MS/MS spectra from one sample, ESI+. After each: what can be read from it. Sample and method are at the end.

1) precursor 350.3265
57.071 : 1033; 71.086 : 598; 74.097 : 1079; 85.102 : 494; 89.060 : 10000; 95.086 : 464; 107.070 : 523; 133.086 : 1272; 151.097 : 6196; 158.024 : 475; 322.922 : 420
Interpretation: [M+NH4]+ of C19H40O4; a weak lead is 2-[2-(2-tridecoxyethoxy)ethoxy]ethanol, CCCCCCCCCCCCCOCCOCCOCCO or something close to it. Likely class: Organooxygen compounds. Retention 642 s.
Ranked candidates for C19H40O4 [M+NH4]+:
  2-[2-(2-tridecoxyethoxy)ethoxy]ethanol, CCCCCCCCCCCCCOCCOCCOCCO, p=66%
  2-[2-(2-tridecan-2-yloxyethoxy)ethoxy]ethanol, CCCCCCCCCCCC(C)OCCOCCOCCO, p=3%
  none of these, p=31%
Assigned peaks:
  57.071 C4H9+
  71.086 C5H11+
  85.102 C6H13+
  95.086 C7H11+
  107.070 C4H11O3+
  151.097 C6H15O4+

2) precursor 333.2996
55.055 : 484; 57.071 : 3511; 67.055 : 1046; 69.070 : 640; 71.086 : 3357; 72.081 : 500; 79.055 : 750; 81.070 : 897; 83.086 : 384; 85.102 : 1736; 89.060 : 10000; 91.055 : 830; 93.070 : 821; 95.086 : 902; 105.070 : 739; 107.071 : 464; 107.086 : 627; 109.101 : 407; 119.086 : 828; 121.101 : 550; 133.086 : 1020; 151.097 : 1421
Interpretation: [M+H]+ of C19H40O4; a weak lead is 2-[2-(2-tridecoxyethoxy)ethoxy]ethanol, CCCCCCCCCCCCCOCCOCCOCCO or something close to it. Likely class: Organooxygen compounds. Retention 646 s.
Ranked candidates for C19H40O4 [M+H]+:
  2-[2-(2-tridecoxyethoxy)ethoxy]ethanol, CCCCCCCCCCCCCOCCOCCOCCO, p=60%
  2-[2-[2-(11-methyldodecoxy)ethoxy]ethoxy]ethanol, CC(C)CCCCCCCCCCOCCOCCOCCO, p=4%
  none of these, p=36%
Assigned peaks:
  55.055 C4H7+
  57.071 C4H9+
  67.055 C5H7+
  69.070 C5H9+
  71.086 C5H11+
  79.055 C6H7+
  81.070 C6H9+
  85.102 C6H13+
  91.055 C7H7+
  93.070 C7H9+
  95.086 C7H11+
  105.070 C8H9+
  107.071 C4H11O3+
  107.086 C8H11+
  109.101 C8H13+
  119.086 C9H11+
  121.101 C9H13+
  151.097 C6H15O4+

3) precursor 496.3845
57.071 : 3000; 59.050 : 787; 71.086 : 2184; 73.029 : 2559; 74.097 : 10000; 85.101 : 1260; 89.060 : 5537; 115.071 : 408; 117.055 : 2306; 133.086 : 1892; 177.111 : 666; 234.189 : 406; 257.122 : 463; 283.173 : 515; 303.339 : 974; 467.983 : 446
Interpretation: Ion formula probably C25H54NO8+. The call may need more than this one scan. Retention 646 s.
Assigned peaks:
  57.071 C4H9+
  59.050 C3H7O+
  71.086 C5H11+
  73.029 C3H5O2+
  85.101 C6H13+
  89.060 C4H9O2+
  117.055 C5H9O3+
  133.086 C6H13O3+

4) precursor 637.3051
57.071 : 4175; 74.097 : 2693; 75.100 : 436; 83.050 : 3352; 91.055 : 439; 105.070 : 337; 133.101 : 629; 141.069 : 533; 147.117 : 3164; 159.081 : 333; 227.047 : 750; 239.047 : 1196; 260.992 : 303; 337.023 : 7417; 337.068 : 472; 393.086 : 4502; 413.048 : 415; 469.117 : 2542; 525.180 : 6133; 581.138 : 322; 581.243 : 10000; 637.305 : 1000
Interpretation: [M+H]+ of C33H50O8P2; best candidate, uncertain: CC(C)(C)c1ccc(OP2(=O)OCC3(CO2)COP(=O)(Oc2ccc(C(C)(C)C)cc2C(C)(C)C)OC3)c(C(C)(C)C)c1. Retention 646 s.

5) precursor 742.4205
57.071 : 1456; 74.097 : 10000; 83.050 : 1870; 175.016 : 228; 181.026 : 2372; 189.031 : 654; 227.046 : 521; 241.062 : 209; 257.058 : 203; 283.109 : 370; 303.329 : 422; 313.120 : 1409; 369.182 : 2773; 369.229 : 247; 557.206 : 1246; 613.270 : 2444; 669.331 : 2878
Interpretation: Small ions: 83.050 C5H7O+, 74.097 C4H12N+. Retention 647 s.

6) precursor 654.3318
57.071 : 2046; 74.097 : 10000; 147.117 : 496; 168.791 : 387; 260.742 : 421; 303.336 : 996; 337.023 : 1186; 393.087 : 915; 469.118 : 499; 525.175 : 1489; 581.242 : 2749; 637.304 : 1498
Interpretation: Ion formula probably C33H54NO8P2+. A better scan would help confirm this. Retention 647 s.
Assigned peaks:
  57.071 C4H9+
  147.117 C11H15+
  393.087 C15H23O8P2+
  469.118 C21H27O8P2+

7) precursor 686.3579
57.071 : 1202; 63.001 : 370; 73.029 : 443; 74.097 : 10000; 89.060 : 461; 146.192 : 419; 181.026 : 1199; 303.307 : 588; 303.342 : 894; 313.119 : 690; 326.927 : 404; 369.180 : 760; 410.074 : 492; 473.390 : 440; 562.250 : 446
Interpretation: Ion formula probably C34H58NO9P2+. A better scan would help confirm this. Retention 647 s.
Assigned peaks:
  57.071 C4H9+
  73.029 C3H5O2+
  181.026 C5H10O5P+

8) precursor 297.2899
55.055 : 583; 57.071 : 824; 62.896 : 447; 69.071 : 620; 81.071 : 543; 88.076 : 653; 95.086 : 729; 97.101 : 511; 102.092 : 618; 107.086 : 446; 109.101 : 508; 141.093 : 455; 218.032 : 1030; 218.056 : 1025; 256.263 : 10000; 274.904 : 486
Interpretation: Ion formula probably C18H37N2O+. Retention 648 s.
Assigned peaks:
  55.055 C4H7+
  57.071 C4H9+
  69.071 C5H9+
  81.071 C6H9+
  88.076 C4H10NO+
  95.086 C7H11+
  97.101 C7H13+
  102.092 C5H12NO+
  107.086 C8H11+
  109.101 C8H13+
  256.263 C16H34NO+ (loss of C2H3N)

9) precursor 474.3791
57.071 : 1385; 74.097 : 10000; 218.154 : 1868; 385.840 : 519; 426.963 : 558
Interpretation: Candidate ion formulas, none certain: C26H52NO6+ (44% of fragment height). Small ions: 74.097 C4H12N+. Retention 649 s.

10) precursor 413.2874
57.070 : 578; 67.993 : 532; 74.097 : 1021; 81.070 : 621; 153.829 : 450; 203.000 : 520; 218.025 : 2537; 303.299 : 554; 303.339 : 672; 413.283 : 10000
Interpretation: Small ions: 81.070 C6H9+, 74.097 C4H12N+, 57.070 C4H9+. Retention 649 s.

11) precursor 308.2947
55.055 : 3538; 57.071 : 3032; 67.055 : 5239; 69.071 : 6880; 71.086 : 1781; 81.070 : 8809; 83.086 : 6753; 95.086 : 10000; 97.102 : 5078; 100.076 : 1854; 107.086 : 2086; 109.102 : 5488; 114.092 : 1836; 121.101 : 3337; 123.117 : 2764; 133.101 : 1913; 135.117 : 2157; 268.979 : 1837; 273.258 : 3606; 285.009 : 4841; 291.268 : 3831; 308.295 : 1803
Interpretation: Likely formula C20H37NO ([M+H]+, ion C20H38NO+). Retention 652 s.
Assigned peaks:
  55.055 C4H7+
  57.071 C4H9+
  67.055 C5H7+
  69.071 C5H9+
  71.086 C5H11+
  81.070 C6H9+
  83.086 C6H11+
  95.086 C7H11+
  97.102 C7H13+
  100.076 C5H10NO+
  107.086 C8H11+
  109.102 C8H13+
  114.092 C6H12NO+
  121.101 C9H13+
  123.117 C9H15+
  133.101 C10H13+
  135.117 C10H15+
  273.258 C20H33+ (loss of H2O + NH3)
  308.295 C20H38NO+ precursor

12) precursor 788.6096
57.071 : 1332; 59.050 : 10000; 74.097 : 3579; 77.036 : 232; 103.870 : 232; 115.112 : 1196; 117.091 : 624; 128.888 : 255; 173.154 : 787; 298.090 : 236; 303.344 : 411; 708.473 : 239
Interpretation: Ion formula probably C40H86NO13+. Likely class: Organooxygen compounds. Retention 652 s.
Assigned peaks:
  57.071 C4H9+
  59.050 C3H7O+
  115.112 C7H15O+
  117.091 C6H13O2+
  173.154 C10H21O2+

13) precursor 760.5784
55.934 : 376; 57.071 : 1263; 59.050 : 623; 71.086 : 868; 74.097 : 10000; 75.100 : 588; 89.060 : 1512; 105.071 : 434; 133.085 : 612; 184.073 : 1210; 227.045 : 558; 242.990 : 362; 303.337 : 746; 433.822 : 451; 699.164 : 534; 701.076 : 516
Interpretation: Ion formula probably C38H82NO13+. Likely class: Organooxygen compounds. A better scan would help confirm this. Retention 652 s.
Assigned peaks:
  57.071 C4H9+
  59.050 C3H7O+
  71.086 C5H11+
  89.060 C4H9O2+
  105.071 C8H9+
  133.085 C6H13O3+
  184.073 C9H12O4+•

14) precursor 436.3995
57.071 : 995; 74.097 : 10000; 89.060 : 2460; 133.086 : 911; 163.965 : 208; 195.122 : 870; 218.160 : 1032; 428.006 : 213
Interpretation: Ion formula probably C24H54NO5+. Likely class: Organooxygen compounds. Retention 652 s.
Assigned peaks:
  57.071 C4H9+
  195.122 C8H19O5+

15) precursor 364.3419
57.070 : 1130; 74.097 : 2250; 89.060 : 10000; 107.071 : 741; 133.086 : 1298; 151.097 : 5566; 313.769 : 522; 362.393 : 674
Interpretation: Ion formula probably C20H46NO4+. Likely class: Organooxygen compounds. Retention 653 s.
Assigned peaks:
  57.070 C4H9+
  107.071 C4H11O3+
  151.097 C6H15O4+

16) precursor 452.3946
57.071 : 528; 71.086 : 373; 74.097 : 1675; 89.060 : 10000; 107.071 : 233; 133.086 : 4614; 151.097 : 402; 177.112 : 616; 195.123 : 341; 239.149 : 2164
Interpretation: Likely CCCCCCCCCCCCCCOCCOCCOCCOCCOCCO or a close isomer (C24H50O6, [M+NH4]+). Likely class: Organooxygen compounds. Retention 654 s.
Ranked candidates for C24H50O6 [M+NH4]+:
  CCCCCCCCCCCCCCOCCOCCOCCOCCOCCO, p=74%
  none of these, p=26%
Assigned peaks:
  57.071 C4H9+
  151.097 C6H15O4+
  239.149 C10H23O6+

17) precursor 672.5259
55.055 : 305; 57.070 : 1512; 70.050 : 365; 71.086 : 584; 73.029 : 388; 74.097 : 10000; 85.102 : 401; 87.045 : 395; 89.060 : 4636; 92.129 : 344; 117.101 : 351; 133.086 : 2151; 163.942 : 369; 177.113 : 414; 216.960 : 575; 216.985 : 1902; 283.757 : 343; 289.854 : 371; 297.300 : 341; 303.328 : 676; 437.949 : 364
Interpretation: Ion formula probably C34H74NO11+. Likely class: Organooxygen compounds. Retention 654 s.
Assigned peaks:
  57.070 C4H9+
  71.086 C5H11+
  85.102 C6H13+
  89.060 C4H9O2+
  133.086 C6H13O3+
  177.113 C8H17O4+

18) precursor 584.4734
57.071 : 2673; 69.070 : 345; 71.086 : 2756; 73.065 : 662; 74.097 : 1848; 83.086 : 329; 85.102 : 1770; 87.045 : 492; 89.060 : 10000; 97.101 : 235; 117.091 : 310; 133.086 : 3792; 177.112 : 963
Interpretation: [M+NH4]+ of C30H62O9; a weak lead is CCCCCCCCCCCCCCOCCOCCOCCOCCOCCOCCOCCOCCO or something close to it. Likely class: Organooxygen compounds. Retention 654 s.
Ranked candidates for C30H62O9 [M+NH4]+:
  CCCCCCCCCCCCCCOCCOCCOCCOCCOCCOCCOCCOCCO, p=60%
  none of these, p=40%
Assigned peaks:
  57.071 C4H9+
  71.086 C5H11+
  73.065 C4H9O+
  85.102 C6H13+
  87.045 C4H7O2+
  89.060 C4H9O2+
  133.086 C6H13O3+
  177.112 C8H17O4+

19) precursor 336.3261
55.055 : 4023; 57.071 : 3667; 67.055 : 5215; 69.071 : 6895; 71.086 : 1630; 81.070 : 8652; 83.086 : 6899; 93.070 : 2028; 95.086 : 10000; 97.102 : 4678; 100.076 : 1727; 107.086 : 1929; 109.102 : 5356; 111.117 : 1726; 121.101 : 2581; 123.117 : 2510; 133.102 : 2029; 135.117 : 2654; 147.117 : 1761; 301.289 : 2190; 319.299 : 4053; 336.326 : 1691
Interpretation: Tentatively the lipid FA 22:2 amide (C22H41NO, [M+H]+). Retention 655 s.
Assigned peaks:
  55.055 C4H7+
  57.071 C4H9+
  67.055 C5H7+
  69.071 C5H9+
  71.086 C5H11+
  81.070 C6H9+
  83.086 C6H11+
  93.070 C7H9+
  95.086 C7H11+
  97.102 C7H13+
  100.076 C5H10NO+
  107.086 C8H11+
  109.102 C8H13+
  111.117 C8H15+
  121.101 C9H13+
  123.117 C9H15+
  133.102 C10H13+
  135.117 C10H15+
  147.117 C11H15+
  301.289 C22H37+ (loss of H2O + NH3)
  336.326 C22H42NO+ precursor

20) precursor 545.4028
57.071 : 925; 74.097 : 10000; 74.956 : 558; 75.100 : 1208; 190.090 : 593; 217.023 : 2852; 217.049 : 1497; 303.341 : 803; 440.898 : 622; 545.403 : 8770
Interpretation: The ion is C28H58NaO8+. Another ion of the same compound would help confirm this. Much of the strong signal is not assigned to this ion. Retention 656 s.

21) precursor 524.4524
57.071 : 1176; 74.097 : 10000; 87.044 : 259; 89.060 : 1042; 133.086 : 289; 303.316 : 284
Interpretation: Ion formula probably C28H62NO7+. A better scan would help confirm this. Retention 656 s.
Assigned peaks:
  57.071 C4H9+

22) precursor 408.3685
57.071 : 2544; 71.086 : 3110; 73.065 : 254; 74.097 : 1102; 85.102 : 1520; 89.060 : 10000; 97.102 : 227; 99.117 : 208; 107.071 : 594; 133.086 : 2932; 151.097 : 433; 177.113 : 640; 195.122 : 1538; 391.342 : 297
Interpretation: [M+NH4]+ of C22H46O5; a weak lead is 2-[2-[2-(2-tetradecoxyethoxy)ethoxy]ethoxy]ethanol, CCCCCCCCCCCCCCOCCOCCOCCOCCO or something close to it. Likely class: Organooxygen compounds. Retention 658 s.
Ranked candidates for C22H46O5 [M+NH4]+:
  2-[2-[2-(2-tetradecoxyethoxy)ethoxy]ethoxy]ethanol, CCCCCCCCCCCCCCOCCOCCOCCOCCO, p=69%
  none of these, p=31%
Assigned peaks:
  57.071 C4H9+
  71.086 C5H11+
  85.102 C6H13+
  107.071 C4H11O3+
  151.097 C6H15O4+
  195.122 C8H19O5+

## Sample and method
Source given for the study: environmental samples
Mass spectrometer: Q Exactive HF
Preparation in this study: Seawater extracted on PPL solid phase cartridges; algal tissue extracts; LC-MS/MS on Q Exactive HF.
Sample metadata: material: seawater dissolved organic matter; water position: Benthos; setting: kelp forest site 2; extract: PPL solid phase extraction
Project: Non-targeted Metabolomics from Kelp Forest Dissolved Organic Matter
